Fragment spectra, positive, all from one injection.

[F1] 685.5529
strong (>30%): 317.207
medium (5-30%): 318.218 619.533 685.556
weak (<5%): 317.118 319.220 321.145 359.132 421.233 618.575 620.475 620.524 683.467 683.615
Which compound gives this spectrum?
Ion C45H74NaO3+, likely [M+Na]+ of C45H74O3; structure open. Likely class: Steroids and steroid derivatives. A better scan would help confirm this. (p = 0.76). Eluted at 11.0 min.

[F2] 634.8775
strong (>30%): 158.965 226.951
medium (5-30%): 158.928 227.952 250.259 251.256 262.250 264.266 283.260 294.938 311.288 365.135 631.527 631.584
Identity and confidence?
Likely inorganic or metal-containing ion. A better scan would help confirm this. (p = 0.78). Eluted at 11.2 min.

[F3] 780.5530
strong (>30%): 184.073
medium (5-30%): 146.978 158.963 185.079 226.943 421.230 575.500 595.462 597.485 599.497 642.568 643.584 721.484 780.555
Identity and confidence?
Best ion formula, uncertain: C42H80NNaO8P+. Likely class: Glycerophospholipids. (p = 0.62). Eluted at 10.9 min.

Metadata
Source given for the study: animalia
Mass spectrometer: maXis
Preparation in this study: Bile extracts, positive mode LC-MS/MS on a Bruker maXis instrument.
Material: bile
Method: positive mode LC-MS/MS, maXis
Study: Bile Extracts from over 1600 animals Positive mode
